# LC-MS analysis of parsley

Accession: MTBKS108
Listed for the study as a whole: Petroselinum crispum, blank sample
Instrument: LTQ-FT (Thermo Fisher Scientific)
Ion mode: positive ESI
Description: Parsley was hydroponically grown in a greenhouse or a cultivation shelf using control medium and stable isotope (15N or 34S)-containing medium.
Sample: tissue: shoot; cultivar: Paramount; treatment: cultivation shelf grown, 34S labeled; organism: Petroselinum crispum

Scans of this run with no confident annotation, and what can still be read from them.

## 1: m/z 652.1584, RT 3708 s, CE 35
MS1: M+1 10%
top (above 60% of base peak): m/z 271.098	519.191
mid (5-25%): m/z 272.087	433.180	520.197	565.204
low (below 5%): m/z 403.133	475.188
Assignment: Composition C29H31O17+; not identified further. What was isolated is the M+1 isotope of that ion.

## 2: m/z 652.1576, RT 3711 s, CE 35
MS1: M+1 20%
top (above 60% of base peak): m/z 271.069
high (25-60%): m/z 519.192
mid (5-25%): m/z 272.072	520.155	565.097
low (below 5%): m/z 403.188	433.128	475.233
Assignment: Composition C29H31O17+; not identified further. What was isolated is the M+1 isotope of that ion.

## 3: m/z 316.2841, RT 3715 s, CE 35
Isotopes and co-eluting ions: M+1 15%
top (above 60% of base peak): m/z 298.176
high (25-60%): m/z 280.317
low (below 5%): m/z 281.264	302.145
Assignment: Ion formula probably C18H38NO3+. Much of the strong signal is not assigned to this ion.

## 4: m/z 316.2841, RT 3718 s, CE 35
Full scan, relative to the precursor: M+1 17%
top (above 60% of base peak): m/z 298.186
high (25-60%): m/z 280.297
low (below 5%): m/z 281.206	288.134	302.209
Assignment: Ion formula probably C18H38NO3+. Much of the strong signal is not assigned to this ion.

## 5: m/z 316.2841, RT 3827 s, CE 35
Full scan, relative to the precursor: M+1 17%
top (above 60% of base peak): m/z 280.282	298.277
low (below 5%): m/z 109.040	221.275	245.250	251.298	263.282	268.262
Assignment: Ion formula probably C18H38NO3+.

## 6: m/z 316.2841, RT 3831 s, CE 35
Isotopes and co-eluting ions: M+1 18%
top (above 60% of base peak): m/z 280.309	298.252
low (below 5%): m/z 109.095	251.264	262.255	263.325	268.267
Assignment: Ion formula probably C18H38NO3+. A better scan would help confirm this.

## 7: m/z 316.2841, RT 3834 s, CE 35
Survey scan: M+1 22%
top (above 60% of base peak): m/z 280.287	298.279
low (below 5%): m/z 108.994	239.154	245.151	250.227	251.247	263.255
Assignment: Ion formula probably C18H38NO3+. A better scan would help confirm this. Much of the strong signal is not assigned to this ion.

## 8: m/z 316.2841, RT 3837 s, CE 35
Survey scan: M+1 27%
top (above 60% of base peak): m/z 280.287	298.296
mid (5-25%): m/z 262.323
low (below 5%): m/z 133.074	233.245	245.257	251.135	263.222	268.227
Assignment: Ion formula probably C18H38NO3+. A better scan would help confirm this. Much of the strong signal is not assigned to this ion.

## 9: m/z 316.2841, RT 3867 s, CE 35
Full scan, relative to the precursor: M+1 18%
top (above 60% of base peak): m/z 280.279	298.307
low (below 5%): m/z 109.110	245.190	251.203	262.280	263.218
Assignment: Ion formula probably C18H38NO3+. A better scan would help confirm this. Much of the strong signal is not assigned to this ion.

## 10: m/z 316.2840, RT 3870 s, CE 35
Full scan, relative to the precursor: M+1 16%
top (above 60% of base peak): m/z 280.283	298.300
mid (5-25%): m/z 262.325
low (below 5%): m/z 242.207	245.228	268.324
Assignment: Ion formula probably C18H38NO3+. A better scan would help confirm this. Much of the strong signal is not assigned to this ion.

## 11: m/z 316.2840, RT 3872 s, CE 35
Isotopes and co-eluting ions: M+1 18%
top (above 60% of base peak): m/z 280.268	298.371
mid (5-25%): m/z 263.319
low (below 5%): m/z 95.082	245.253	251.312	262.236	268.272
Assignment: Ion formula probably C18H38NO3+. A better scan would help confirm this. Much of the strong signal is not assigned to this ion.

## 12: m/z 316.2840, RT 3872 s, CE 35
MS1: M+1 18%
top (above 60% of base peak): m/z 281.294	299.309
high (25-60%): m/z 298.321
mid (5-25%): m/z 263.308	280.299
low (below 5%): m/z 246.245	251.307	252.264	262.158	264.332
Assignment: Ion formula probably C18H38NO3+. A better scan would help confirm this. Much of the strong signal is not assigned to this ion.

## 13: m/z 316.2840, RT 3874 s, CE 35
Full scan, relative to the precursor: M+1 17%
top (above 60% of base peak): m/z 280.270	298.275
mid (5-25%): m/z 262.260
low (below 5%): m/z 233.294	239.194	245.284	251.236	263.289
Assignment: Ion formula probably C18H38NO3+. Estimated probability 0.87.
Annotated peaks: 298.275: C18H36NO2+ (H2O lost)
Candidates for C18H37NO3 [M+H]+, with the chance of each: 17% Prosopine, CC(O)CCCCCCCCCCC1CCC(O)C(CO)N1; 83% not listed

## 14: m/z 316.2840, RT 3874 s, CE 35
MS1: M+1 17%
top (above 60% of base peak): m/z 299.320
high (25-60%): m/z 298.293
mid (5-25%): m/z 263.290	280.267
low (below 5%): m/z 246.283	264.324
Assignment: Ion formula probably C18H38NO3+. A better scan would help confirm this. Much of the strong signal is not assigned to this ion.

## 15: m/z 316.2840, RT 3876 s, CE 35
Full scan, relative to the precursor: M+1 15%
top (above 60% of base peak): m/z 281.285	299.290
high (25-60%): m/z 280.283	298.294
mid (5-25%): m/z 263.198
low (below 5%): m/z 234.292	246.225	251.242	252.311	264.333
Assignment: Ion formula probably C18H38NO3+. A better scan would help confirm this. Much of the strong signal is not assigned to this ion.
